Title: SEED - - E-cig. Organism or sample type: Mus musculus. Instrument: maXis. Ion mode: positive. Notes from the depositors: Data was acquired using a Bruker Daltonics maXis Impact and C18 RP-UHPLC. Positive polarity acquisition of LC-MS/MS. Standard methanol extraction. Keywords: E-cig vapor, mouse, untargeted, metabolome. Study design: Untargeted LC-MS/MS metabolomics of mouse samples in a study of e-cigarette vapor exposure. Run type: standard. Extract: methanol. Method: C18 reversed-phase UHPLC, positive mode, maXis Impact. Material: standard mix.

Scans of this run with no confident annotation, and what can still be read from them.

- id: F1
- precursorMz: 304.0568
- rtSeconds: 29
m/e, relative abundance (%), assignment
232.0717, 100.00, C14H11NNaO+
233.0751, 23.82, 
260.0659, 21.00, C15H11NNaO2+
209.0565, 10.69, 
135.0245, 5.90, 
151.0063, 5.42, 
-> Ion formula probably C16H11NNaO4+. Confidence 0.57.
Structure candidates for C16H11NO4 [M+Na]+, most likely first: O=C(O)C(=O)N1c2ccccc2CC(=O)c2ccccc21 (in silico): 0.06 | O=C(O)C(=O)N1c2ccccc2C2OC2c2ccccc21 (in silico): 0.04 | other: 0.90

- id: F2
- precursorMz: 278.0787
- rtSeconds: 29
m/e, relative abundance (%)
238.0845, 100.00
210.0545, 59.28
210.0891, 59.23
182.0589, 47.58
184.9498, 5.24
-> Candidate ion formulas, none certain: C17H12NO3+ (93% of fragment height).

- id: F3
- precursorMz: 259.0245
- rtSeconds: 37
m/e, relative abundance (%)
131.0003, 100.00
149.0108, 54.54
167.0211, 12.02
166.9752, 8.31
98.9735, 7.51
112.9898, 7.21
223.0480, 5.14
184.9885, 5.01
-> Reads as metal adduct ion. Confidence 0.82.

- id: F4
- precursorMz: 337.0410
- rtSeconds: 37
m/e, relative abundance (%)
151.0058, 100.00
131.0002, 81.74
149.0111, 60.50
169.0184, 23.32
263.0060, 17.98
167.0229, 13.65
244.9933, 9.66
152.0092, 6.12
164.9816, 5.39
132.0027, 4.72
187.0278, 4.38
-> Reads as metal adduct ion. Confidence 0.69.

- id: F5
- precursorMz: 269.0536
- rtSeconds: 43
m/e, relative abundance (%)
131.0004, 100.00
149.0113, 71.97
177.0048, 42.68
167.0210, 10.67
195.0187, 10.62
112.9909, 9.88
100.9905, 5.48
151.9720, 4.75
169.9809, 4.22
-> Reads as metal adduct ion. Confidence 0.70.

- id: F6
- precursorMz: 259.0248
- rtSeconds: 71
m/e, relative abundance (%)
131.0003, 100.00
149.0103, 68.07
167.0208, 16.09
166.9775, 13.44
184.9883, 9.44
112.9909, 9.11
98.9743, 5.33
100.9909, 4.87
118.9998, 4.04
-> Reads as metal adduct ion. Confidence 0.82.

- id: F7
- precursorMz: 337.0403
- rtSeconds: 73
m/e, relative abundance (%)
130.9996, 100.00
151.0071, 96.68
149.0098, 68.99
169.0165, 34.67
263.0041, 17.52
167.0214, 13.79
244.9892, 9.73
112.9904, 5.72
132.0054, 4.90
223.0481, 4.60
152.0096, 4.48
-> Reads as metal adduct ion. Confidence 0.69.

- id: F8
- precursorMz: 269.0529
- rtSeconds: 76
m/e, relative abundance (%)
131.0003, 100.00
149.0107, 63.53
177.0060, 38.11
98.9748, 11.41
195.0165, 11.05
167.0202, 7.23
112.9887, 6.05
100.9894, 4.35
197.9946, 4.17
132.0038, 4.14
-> Reads as metal adduct ion. Confidence 0.70.

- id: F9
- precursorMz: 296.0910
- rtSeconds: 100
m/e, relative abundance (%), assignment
296.0909, 100.00, precursor
236.0694, 33.11, C15H10NO2+
268.0588, 16.59, C15H10NO4+
168.0779, 7.99, 
200.0697, 6.79, C12H10NO2+
268.0952, 5.71, C16H14NO3+
237.0740, 4.01, 
240.0648, 3.16, C14H10NO3+
269.0648, 2.39, 
208.0395, 2.03, 
180.0804, 1.79, C13H10N+
228.0994, 1.62, 
238.0876, 1.60, 
226.0492, 1.47, C13H8NO3+
-> Ion formula probably C17H14NO4+. Confidence 0.70.

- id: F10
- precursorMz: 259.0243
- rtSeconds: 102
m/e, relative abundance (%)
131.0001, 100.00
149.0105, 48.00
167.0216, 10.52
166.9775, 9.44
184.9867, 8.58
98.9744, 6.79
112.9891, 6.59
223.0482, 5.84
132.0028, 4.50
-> Reads as metal adduct ion. Confidence 0.82.

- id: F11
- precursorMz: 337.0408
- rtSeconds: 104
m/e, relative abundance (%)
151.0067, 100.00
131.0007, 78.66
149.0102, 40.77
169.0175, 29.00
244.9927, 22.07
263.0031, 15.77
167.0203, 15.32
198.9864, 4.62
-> Reads as metal adduct ion. Confidence 0.69.

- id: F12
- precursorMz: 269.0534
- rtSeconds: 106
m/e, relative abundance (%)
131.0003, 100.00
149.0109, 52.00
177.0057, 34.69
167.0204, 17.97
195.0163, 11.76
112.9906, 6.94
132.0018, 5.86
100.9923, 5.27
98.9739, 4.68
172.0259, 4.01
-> Reads as metal adduct ion. Confidence 0.70.

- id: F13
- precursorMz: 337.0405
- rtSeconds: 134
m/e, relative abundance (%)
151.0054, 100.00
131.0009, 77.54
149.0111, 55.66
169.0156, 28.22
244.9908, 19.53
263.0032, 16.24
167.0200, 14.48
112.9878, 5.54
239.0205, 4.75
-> Reads as metal adduct ion. Confidence 0.69.

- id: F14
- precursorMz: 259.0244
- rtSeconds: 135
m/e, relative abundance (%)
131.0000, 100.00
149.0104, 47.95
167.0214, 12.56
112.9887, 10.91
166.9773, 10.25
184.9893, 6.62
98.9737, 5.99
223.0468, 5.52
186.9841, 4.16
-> Reads as metal adduct ion. Confidence 0.82.

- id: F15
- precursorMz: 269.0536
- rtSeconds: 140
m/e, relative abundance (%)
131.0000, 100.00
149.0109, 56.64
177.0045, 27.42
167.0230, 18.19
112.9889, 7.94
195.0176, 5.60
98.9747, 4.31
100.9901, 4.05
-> Reads as metal adduct ion. Confidence 0.70.
